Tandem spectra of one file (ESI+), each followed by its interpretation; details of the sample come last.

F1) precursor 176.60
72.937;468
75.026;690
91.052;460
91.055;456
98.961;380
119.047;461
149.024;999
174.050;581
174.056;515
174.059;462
Reads as inorganic or metal-containing ion. A better scan would help confirm this. Estimated probability 0.78. Eluted at 641 s.

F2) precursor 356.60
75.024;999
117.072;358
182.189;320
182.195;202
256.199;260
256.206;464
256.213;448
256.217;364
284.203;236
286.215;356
Unassigned. Eluted at 641 s.

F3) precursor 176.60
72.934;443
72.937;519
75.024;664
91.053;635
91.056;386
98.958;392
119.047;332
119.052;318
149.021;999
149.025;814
Reads as inorganic or metal-containing ion. A better scan would help confirm this. Estimated probability 0.78. Eluted at 641 s.

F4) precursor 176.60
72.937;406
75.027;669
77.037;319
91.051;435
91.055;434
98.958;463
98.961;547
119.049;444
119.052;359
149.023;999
Reads as inorganic or metal-containing ion. A better scan would help confirm this. Estimated probability 0.78. Eluted at 642 s.

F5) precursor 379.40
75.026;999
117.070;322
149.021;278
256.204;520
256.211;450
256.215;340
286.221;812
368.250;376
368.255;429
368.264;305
Small ions: 117.070 C9H9+. Eluted at 644 s.

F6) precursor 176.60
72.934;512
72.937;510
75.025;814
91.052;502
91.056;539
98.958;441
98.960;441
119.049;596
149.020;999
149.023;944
Reads as inorganic or metal-containing ion. A better scan would help confirm this. Estimated probability 0.78. Eluted at 645 s.

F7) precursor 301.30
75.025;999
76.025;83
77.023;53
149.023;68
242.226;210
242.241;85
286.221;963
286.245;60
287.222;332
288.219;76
Small ions: 77.023 C2H5O3+. Eluted at 645 s.

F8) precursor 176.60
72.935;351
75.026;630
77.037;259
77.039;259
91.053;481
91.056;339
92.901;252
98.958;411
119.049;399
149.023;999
Reads as inorganic or metal-containing ion. A better scan would help confirm this. Estimated probability 0.78. Eluted at 646 s.

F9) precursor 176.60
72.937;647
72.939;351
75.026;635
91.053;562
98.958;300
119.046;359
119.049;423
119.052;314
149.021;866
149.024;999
Reads as inorganic or metal-containing ion. A better scan would help confirm this. Estimated probability 0.78. Eluted at 647 s.

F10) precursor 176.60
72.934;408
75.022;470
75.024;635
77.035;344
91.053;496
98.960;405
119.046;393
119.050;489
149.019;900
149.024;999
Reads as inorganic or metal-containing ion. A better scan would help confirm this. Estimated probability 0.78. Eluted at 648 s.

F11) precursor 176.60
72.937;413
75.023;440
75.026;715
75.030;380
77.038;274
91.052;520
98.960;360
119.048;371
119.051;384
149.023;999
Reads as inorganic or metal-containing ion. A better scan would help confirm this. Estimated probability 0.78. Eluted at 649 s.

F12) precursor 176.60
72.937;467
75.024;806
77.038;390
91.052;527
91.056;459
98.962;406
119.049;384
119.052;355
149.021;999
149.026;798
Reads as inorganic or metal-containing ion. A better scan would help confirm this. Estimated probability 0.78. Eluted at 650 s.

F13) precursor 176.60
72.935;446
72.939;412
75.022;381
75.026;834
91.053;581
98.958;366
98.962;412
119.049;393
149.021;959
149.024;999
Reads as inorganic or metal-containing ion. A better scan would help confirm this. Estimated probability 0.78. Eluted at 651 s.

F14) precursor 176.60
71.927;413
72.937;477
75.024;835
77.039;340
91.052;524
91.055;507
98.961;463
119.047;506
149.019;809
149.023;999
Reads as inorganic or metal-containing ion. A better scan would help confirm this. Estimated probability 0.78. Eluted at 652 s.

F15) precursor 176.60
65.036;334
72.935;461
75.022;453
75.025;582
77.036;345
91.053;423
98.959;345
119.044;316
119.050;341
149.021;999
Reads as inorganic or metal-containing ion. A better scan would help confirm this. Estimated probability 0.78. Eluted at 653 s.

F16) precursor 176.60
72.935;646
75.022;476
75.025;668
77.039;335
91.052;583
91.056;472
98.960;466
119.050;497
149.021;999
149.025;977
Reads as inorganic or metal-containing ion. A better scan would help confirm this. Estimated probability 0.78. Eluted at 654 s.

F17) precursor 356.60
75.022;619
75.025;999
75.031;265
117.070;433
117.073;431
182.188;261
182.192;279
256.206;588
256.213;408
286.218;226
Small ions: 117.070 C9H9+. Eluted at 654 s.

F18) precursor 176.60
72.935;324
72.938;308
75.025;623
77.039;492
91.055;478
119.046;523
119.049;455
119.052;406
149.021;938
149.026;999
Reads as inorganic or metal-containing ion. A better scan would help confirm this. Estimated probability 0.78. Eluted at 654 s.

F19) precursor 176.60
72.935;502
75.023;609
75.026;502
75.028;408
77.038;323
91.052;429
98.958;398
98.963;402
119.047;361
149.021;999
Unassigned. Eluted at 655 s.

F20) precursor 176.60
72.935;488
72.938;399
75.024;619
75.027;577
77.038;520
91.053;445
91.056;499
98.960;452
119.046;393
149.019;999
Unassigned. Eluted at 656 s.

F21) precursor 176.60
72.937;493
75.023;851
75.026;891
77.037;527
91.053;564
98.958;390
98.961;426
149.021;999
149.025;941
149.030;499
Unknown. Eluted at 657 s.

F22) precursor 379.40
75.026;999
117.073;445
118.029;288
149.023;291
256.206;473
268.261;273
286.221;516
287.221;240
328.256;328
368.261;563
No annotation. Eluted at 657 s.

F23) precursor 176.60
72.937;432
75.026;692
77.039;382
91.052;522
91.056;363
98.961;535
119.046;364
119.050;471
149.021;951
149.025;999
Unassigned. Eluted at 658 s.

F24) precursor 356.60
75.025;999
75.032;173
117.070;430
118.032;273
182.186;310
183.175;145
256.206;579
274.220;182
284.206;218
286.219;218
Small ions: 117.070 C9H9+. Eluted at 658 s.

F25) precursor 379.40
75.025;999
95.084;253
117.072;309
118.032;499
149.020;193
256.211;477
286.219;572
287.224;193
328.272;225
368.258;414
Unassigned. Eluted at 658 s.

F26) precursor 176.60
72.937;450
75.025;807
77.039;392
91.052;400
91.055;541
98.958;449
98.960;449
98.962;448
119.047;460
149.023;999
No annotation. Eluted at 659 s.

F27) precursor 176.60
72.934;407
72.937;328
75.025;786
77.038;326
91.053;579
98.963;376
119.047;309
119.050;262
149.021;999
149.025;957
Not annotated. Eluted at 660 s.

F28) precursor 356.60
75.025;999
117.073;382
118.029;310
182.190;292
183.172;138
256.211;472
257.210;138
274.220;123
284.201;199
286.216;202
No annotation. Eluted at 660 s.

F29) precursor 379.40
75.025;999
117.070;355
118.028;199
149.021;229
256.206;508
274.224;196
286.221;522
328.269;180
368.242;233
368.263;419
Small ions: 117.070 C9H9+. Eluted at 660 s.

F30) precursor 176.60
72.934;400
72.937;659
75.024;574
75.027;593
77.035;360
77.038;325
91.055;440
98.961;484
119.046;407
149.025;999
No confident match or formula. Eluted at 660 s.

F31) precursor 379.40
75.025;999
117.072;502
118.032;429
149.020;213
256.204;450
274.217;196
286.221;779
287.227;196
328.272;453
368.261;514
Not annotated. Eluted at 662 s.

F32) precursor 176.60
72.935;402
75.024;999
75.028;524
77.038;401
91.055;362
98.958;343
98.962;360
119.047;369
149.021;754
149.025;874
Unassigned. Eluted at 662 s.

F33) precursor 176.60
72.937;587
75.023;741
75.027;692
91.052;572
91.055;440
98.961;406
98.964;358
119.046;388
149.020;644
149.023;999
Unassigned. Eluted at 663 s.

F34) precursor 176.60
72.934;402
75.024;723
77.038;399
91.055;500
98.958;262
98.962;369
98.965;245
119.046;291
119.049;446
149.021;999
Not annotated. Eluted at 664 s.

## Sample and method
Study organism: Water
Material: river water passive sampler extract
Method: in-house method, reversed-phase LC-HRMS
Keywords: Network
Accession: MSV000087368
